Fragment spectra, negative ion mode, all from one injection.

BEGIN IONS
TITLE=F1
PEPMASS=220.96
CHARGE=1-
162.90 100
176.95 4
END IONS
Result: Ion formula probably C8H5Cl2O3-. What was isolated is the M+2 isotope of that ion. Elutes at 22.4 min. Energy setting: 35.

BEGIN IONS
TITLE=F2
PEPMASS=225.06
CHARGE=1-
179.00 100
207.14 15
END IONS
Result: Ion formula probably C7H13O8-. This scan alone may not settle the call. Elutes at 22.4 min. Energy setting: 35.

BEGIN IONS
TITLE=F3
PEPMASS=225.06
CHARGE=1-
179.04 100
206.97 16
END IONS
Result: Ion formula probably C7H13O8-. This scan alone may not settle the call. Elutes at 22.3 min. Energy setting: 35.

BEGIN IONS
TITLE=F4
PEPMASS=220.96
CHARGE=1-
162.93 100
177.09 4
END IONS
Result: Composition C8H5Cl2O3-; not identified further. What was isolated is the M+2 isotope of that ion. Elutes at 22.4 min. Energy setting: 35.

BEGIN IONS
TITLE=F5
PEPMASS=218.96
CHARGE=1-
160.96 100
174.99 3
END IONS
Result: [M-H]- of C8H6Cl2O3, probably 2,4-Dichlorophenoxyacetic acid, O=C(O)COc1ccc(Cl)cc1Cl. Class: Benzene and substituted derivatives. Estimated probability 0.79. Elutes at 22.5 min. Energy setting: 35.
Structure candidates for C8H6Cl2O3 [M-H]-, most likely first: 0.79 2,4-Dichlorophenoxyacetic acid, O=C(O)COc1ccc(Cl)cc1Cl; 0.03 3,4-dichlorophenoxyacetic acid, O=C(O)COc1ccc(Cl)c(Cl)c1; 0.18 other

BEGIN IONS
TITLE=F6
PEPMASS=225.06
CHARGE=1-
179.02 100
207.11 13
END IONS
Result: Ion formula probably C7H13O8-. This scan alone may not settle the call. Elutes at 22.4 min. Energy setting: 35.

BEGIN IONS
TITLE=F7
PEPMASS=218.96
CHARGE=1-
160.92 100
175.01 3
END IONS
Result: Ion formula probably C8H5Cl2O3-. This scan alone may not settle the call. Elutes at 22.3 min. Energy setting: 35.

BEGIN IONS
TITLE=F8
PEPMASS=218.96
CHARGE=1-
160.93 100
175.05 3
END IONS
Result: Ion formula probably C8H5Cl2O3-. This scan alone may not settle the call. Elutes at 22.4 min. Energy setting: 35.

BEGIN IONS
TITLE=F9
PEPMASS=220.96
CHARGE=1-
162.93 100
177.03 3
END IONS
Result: Composition C8H5Cl2O3-; not identified further. What was isolated is the M+2 isotope of that ion. Elutes at 22.5 min. Energy setting: 35.

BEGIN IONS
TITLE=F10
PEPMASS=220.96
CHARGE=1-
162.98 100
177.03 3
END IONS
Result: Ion formula probably C8H5Cl2O3-. What was isolated is the M+2 isotope of that ion. Elutes at 22.4 min. Energy setting: 35.

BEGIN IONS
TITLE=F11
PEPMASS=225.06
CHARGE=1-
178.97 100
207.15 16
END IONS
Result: Ion formula probably C7H13O8-. Elutes at 22.3 min. Energy setting: 35.

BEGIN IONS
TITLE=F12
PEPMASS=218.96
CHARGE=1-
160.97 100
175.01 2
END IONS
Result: Composition C8H5Cl2O3-; not identified further. This scan alone may not settle the call. Elutes at 22.4 min. Energy setting: 35.

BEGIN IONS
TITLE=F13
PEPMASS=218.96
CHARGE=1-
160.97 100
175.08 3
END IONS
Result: Ion formula probably C8H5Cl2O3-. Elutes at 22.4 min. Energy setting: 35.

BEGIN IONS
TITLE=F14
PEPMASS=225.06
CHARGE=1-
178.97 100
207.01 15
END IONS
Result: Ion formula probably C7H13O8-. This scan alone may not settle the call. Elutes at 22.5 min. Energy setting: 35.

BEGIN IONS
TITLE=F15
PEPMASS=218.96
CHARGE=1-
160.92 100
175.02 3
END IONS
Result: Ion formula probably C8H5Cl2O3-. Elutes at 22.3 min. Energy setting: 35.

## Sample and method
Listed for the study as a whole: Jatropha curcas, blank sample
Instrument: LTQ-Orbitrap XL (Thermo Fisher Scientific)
Sample metadata: organism: Jatropha curcas; dev stage: stage 4; tissue: fruit; isolate: KDRI2022_SE15_JC0004
Study: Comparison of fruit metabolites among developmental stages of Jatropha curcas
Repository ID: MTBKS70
